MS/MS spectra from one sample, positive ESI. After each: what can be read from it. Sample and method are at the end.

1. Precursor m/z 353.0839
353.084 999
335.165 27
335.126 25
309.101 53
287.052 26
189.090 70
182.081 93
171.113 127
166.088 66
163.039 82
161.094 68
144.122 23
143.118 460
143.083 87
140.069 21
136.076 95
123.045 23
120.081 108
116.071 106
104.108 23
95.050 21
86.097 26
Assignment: Fragments with one fitting formula: 171.113 C8H15N2O2+, 143.118 C7H15N2O+, 136.076 C8H10NO+, 120.081 C8H10N+, 116.071 C5H10NO2+. RT = 1.4 min

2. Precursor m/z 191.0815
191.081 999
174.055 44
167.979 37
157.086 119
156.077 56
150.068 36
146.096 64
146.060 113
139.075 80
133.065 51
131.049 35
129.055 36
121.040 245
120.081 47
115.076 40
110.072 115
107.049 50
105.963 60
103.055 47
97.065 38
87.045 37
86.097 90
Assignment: Best ion formula, uncertain: C10H11N2O2+. This ion alone may not settle the call. Estimated probability 0.87. RT = 0.6 min.
Annotated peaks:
- 87.045 = C4H7O2+
- 97.065 = C6H9O+
- 103.055 = C8H7+
- 107.049 = C7H7O+
- 120.081 = C8H10N+
- 121.040 = C6H5N2O+
- 131.049 = C9H7O+
- 133.065 = C9H9O+
- 146.060 = C9H8NO+
- 150.068 = C9H10O2+•
- 174.055 = C10H8NO2+
- 191.081 = precursor

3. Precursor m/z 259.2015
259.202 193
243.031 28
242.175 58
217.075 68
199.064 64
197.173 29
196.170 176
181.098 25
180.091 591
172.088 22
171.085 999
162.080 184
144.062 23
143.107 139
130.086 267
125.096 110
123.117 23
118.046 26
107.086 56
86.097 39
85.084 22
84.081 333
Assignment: Fragments with one fitting formula: 143.107 C8H15O2+, 130.086 C6H12NO2+, 84.081 C5H10N+. RT = 1.0 min

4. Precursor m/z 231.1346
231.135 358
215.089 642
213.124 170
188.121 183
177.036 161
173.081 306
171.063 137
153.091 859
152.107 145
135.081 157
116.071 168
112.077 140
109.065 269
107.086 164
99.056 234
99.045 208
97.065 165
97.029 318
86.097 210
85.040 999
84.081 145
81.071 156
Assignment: Best ion formula, uncertain: C10H19N2O4+. Estimated probability 0.83. RT = 0.5 min.
Annotated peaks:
- 81.071 = C6H9+
- 84.081 = C5H10N+
- 85.040 = C3H5N2O+
- 86.097 = C5H12N+
- 97.029 = C5H5O2+
- 97.065 = C6H9O+
- 99.045 = C5H7O2+
- 99.056 = C4H7N2O+
- 107.086 = C8H11+
- 109.065 = C7H9O+
- 116.071 = C5H10NO2+
- 152.107 = C9H14NO+
- 153.091 = C9H13O2+
- 173.081 = C8H13O4+
- 213.124 = C10H17N2O3+
- 231.135 = precursor

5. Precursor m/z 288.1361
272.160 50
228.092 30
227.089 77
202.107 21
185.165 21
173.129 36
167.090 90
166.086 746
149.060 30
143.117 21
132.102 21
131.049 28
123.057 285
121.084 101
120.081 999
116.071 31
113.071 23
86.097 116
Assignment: Fragments with one fitting formula: 120.081 C8H10N+, 86.097 C5H12N+. RT = 0.6 min

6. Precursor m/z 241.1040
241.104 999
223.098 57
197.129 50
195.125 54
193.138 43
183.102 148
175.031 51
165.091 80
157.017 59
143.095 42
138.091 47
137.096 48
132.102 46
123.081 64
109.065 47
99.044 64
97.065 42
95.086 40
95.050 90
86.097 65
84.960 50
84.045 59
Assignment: Fragments with one fitting formula: 99.044 C5H7O2+, 97.065 C6H9O+, 95.086 C7H11+. RT = 0.8 min

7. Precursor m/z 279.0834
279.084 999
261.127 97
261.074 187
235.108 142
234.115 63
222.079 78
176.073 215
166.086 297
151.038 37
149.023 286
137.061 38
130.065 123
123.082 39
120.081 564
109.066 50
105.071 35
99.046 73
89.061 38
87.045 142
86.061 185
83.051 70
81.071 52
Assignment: Neutral losses: H2O to 261.074. Fragments with one fitting formula: 130.065 C9H8N+, 87.045 C4H7O2+, 86.061 C4H8NO+, 81.071 C6H9+. Candidate ion formulas, none certain: C10H19N2O3S2+, score 0.22. RT = 1.3 min

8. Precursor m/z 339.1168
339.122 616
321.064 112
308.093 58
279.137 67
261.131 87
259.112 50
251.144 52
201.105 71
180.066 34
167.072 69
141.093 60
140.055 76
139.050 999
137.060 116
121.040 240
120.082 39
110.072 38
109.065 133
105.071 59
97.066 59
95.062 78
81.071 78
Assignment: Fragments with one fitting formula: 139.050 C6H7N2O2+, 109.065 C7H9O+. Candidate ion formulas, none certain: C19H19N2O2S+, score 0.09. RT = 0.8 min

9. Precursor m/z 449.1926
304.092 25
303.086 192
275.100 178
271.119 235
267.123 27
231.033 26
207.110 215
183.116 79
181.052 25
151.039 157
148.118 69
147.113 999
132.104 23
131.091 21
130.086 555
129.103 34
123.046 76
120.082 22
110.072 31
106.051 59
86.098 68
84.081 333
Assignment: Ion C22H29N2O8+, likely [M+H]+ of C22H28N2O8; structure open. Estimated probability 0.85. RT = 0.8 min.
Annotated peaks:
- 84.081 = C5H10N+
- 130.086 = C6H12NO2+
- 147.113 = C6H15N2O2+
- 151.039 = C8H7O3+
- 271.119 = C13H19O6+
- 275.100 = C11H17NO7+•
- 303.086 = C16H15O6+

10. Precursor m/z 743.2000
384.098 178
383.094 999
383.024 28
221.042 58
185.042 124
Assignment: Best ion formula, uncertain: C30H40NaO20+. Estimated probability 0.90. RT = 1.1 min.
Annotated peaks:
- 185.042 = C6H10NaO5+
- 221.042 = C9H10NaO5+
- 383.094 = C15H20NaO10+

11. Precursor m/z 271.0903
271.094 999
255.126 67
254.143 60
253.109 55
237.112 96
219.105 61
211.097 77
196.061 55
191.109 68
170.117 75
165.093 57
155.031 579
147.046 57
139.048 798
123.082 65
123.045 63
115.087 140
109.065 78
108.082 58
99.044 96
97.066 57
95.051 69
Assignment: Neutral losses: C5H8O4 to 139.048. Fragments with one fitting formula: 115.087 C5H11N2O+, 99.044 C5H7O2+. RT = 1.4 min

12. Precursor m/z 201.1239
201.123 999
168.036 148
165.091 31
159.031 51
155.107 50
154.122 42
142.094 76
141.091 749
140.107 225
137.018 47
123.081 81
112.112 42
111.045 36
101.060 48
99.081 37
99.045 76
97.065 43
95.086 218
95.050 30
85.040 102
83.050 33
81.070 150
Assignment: Ion C9H17N2O3+, likely [M+H]+ of C9H16N2O3; structure open. Estimated probability 0.71. RT = 1.4 min.
Annotated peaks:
- 81.070 = C6H9+
- 83.050 = C5H7O+
- 85.040 = C3H5N2O+
- 95.050 = C6H7O+
- 95.086 = C7H11+
- 97.065 = C6H9O+
- 99.045 = C5H7O2+
- 99.081 = C6H11O+
- 101.060 = C5H9O2+
- 111.045 = C6H7O2+
- 112.112 = C7H14N+
- 140.107 = C8H14NO+
- 141.091 = C8H13O2+
- 201.123 = precursor

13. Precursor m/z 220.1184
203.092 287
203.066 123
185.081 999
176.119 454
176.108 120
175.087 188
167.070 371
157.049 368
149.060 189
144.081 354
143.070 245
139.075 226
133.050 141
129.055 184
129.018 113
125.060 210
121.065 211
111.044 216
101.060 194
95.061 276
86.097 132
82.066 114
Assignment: Ion C9H18NO5+, likely [M+NH4]+ of C9H14O5; structure open. Estimated probability 0.90. RT = 0.9 min.
Possible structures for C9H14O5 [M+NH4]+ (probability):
- O=C(O)CCC1CCC(CC(=O)O)O1 (in silico): 12%
- other: 88%
Annotated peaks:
- 101.060 = C5H9O2+
- 111.044 = C6H7O2+
- 121.065 = C8H9O+
- 125.060 = C7H9O2+
- 129.055 = C6H9O3+
- 133.050 = C5H9O4+
- 139.075 = C8H11O2+
- 143.070 = C7H11O3+
- 149.060 = C9H9O2+
- 157.049 = C7H9O4+
- 167.070 = C9H11O3+
- 185.081 = C9H13O4+
- 203.092 = C9H15O5+

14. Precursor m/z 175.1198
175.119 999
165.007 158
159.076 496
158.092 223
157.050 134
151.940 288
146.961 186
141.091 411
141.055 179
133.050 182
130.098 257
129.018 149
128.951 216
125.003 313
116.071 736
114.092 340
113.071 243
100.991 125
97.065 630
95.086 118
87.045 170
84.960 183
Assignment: Likely Arginine, NC(N)=NCCCC(N)C(=O)O or a close isomer (C6H14N4O2, [M+H]+). RT = 0.9 min

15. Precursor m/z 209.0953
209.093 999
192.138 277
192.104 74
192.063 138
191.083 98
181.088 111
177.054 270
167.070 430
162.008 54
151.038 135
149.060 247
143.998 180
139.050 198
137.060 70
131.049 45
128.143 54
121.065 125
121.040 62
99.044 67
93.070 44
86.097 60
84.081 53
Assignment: Neutral losses: C6H6 to 131.049. Fragments with one fitting formula: 121.065 C8H9O+, 93.070 C7H9+, 86.097 C5H12N+, 84.081 C5H10N+. RT = 0.5 min

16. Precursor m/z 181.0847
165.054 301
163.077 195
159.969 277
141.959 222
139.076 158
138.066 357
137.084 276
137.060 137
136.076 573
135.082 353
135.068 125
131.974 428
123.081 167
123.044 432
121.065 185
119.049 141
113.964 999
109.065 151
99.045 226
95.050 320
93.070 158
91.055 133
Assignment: Ion C10H13O3+, likely [M+H]+ of C10H12O3; structure open. RT = 0.7 min

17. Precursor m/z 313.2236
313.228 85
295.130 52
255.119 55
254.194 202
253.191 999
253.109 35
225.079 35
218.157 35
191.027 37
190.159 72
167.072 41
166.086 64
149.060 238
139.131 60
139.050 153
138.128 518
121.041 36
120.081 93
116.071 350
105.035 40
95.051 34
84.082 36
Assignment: Fragments with one fitting formula: 139.050 C6H7N2O2+, 138.128 C9H16N+, 120.081 C8H10N+, 116.071 C5H10NO2+. Candidate ion formulas, none certain: C15H29N4O3+, score 0.38. RT = 0.6 min

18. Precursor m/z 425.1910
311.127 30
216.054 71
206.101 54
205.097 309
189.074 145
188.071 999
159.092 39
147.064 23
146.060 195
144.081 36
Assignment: Not annotated. RT = 1.1 min

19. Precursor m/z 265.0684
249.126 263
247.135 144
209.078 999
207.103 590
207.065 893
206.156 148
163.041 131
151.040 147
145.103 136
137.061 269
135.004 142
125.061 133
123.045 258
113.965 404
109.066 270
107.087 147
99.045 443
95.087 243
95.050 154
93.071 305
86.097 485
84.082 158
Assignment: Fragments with one fitting formula: 86.097 C5H12N+. RT = 1.3 min

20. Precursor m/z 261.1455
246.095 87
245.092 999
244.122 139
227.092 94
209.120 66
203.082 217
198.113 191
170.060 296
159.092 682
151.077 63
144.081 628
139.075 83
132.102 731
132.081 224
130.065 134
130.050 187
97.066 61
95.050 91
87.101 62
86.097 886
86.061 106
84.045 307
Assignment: The ion is C11H21N2O5+. Class: Carboxylic acids and derivatives. Estimated probability 1.00. RT = 1.3 min.
Annotated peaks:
- 84.045 = C4H6NO+
- 86.061 = C4H8NO+
- 86.097 = C5H12N+
- 95.050 = C6H7O+
- 130.050 = C5H8NO3+
- 130.065 = C9H8N+
- 132.081 = C9H10N+
- 132.102 = C6H14NO2+
- 139.075 = C8H11O2+
- 144.081 = C10H10N+
- 159.092 = C10H11N2+
- 198.113 = C10H16NO3+

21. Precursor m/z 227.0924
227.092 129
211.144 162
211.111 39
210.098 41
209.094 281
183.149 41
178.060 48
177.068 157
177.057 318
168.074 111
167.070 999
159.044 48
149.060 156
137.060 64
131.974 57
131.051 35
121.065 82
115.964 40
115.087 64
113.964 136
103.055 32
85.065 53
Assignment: Ion C11H15O5+, likely [M+H]+ of C11H14O5; structure open. RT = 0.5 min

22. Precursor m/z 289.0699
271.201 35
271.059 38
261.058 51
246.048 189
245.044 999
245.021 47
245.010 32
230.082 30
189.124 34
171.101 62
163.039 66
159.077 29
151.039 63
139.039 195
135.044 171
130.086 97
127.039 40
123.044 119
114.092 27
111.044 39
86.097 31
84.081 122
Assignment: Fragments with one fitting formula: 139.039 C7H7O3+, 130.086 C6H12NO2+, 123.044 C7H7O2+, 84.081 C5H10N+. Candidate ion formulas, none certain: C10H14ClN4O4+, score 0.20. RT = 1.1 min

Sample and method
Listed for the study as a whole: Homo sapiens, environmental samples
Instrument: Orbitrap (Q-Exactive)
Study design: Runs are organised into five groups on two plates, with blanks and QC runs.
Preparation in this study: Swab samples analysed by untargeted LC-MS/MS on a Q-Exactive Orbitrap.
Material: swab
